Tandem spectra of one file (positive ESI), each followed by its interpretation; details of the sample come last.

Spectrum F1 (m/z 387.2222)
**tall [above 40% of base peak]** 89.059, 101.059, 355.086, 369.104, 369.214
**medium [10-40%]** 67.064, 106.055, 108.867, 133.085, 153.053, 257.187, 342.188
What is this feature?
Composition C16H35O10+; not identified further. A better scan would help confirm this. RT = 2.4 min

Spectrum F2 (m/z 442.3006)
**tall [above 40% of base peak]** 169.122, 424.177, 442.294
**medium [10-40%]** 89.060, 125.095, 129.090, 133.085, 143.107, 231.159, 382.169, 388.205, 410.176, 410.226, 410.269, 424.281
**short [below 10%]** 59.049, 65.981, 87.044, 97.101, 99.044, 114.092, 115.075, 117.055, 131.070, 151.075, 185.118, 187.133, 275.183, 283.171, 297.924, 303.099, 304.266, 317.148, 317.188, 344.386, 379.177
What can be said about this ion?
Fragments with one fitting formula: 169.122 C10H17O2+, 133.085 C6H13O3+, 131.070 C6H11O3+, 129.090 C7H13O2+, 125.095 C8H13O+, 117.055 C5H9O3+, 115.075 C6H11O2+, 99.044 C5H7O2+, 97.101 C7H13+, 89.060 C4H9O2+, 87.044 C4H7O2+, 59.049 C3H7O+. Often a marker: 133.085 (polyethylene glycol unit); isomers are possible. RT = 5.5 min

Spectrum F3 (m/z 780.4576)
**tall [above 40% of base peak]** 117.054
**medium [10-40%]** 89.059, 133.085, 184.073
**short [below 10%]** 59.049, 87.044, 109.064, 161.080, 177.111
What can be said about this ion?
Fragments with one fitting formula: 133.085 C6H13O3+, 117.054 C5H9O3+, 89.059 C4H9O2+, 59.049 C3H7O+. Often a marker: 133.085 (polyethylene glycol unit), 89.059 (polyethylene glycol unit); isomers are possible. RT = 5.7 min

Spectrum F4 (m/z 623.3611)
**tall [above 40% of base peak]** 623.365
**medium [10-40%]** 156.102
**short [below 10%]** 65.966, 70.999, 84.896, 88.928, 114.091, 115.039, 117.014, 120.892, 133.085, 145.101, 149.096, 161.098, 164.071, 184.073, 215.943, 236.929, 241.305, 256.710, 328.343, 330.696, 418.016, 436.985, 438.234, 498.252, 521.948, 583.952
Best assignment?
Fragments with one fitting formula: 149.096 C10H13O+, 145.101 C11H13+, 133.085 C6H13O3+, 115.039 C5H7O3+, 114.091 C6H12NO+. Often a marker: 133.085 (polyethylene glycol unit); isomers are possible. RT = 5.9 min

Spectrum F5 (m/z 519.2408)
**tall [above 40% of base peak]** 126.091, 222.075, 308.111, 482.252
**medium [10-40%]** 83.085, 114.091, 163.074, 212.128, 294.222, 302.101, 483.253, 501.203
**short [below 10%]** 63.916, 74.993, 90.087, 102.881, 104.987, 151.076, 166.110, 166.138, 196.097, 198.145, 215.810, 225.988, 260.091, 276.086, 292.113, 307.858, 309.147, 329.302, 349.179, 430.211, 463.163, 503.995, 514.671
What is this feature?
Fragments with one fitting formula: 126.091 C7H12NO+, 114.091 C6H12NO+, 83.085 C6H11+. RT = 6.3 min

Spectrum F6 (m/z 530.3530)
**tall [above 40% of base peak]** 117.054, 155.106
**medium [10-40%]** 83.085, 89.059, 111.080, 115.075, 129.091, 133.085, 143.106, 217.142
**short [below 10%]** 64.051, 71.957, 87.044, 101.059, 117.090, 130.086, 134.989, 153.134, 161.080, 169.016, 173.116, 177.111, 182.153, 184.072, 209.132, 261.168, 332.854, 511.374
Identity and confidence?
Tentative formulas, best first: C24H52NO11+ 0.51. The first would be C24H48O11 as [M+NH4]+. If C24H52NO11+: assigned ions: 261.168 C13H25O5+, 217.142 C11H21O4+, 177.111 C8H17O4+, 173.116 C9H17O3+, 161.080 C7H13O4+, 155.106 C9H15O2+, 143.106 C8H15O2+, 133.085 C6H13O3+, 129.091 C7H13O2+, 117.090 C6H13O2+, 117.054 C5H9O3+, 115.075 C6H11O2+, 111.080 C7H11O+, 101.059 C5H9O2+, 89.059 C4H9O2+, 87.044 C4H7O2+, 83.085 C6H11+. RT = 6.3 min

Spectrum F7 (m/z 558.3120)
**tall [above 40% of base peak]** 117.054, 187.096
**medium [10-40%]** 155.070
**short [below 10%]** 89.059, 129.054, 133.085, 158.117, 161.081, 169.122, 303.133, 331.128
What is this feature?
Tentative composition C24H48NO13+. The call may need more than this one scan. RT = 6.4 min.
Peak formulas, by exact mass: 187.096 C9H15O4+; 161.081 C7H13O4+; 158.117 C8H16NO2+; 155.070 C8H11O3+; 133.085 C6H13O3+; 129.054 C6H9O3+; 117.054 C5H9O3+; 89.059 C4H9O2+

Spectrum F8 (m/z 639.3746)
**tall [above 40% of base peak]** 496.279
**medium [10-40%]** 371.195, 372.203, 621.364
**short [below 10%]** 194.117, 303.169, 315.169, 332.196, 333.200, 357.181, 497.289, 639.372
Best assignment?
Tentative composition C35H51N4O7+. RT = 6.5 min.
Peak formulas, by exact mass: 639.372 precursor; 621.364 C35H49N4O6+; 497.289 C30H41O6+; 496.279 C28H38N3O5+; 372.203 C21H28N2O4+•; 371.195 C21H27N2O4+; 333.200 C15H29N2O6+; 332.196 C18H26N3O3+; 315.169 C18H23N2O3+; 303.169 C17H23N2O3+; 194.117 C11H16NO2+

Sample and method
Source given for the study: environmental samples
MS platform: LTQ Orbitrap Elite
Preparation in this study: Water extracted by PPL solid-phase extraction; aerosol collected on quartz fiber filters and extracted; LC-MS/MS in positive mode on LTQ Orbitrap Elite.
Material: seawater or river water
Extract: PPL solid-phase extraction
Setting: pier ocean water
Site: Imperial Beach
Latitude and longitude as deposited: 32.58 N, 117.14 W
Method: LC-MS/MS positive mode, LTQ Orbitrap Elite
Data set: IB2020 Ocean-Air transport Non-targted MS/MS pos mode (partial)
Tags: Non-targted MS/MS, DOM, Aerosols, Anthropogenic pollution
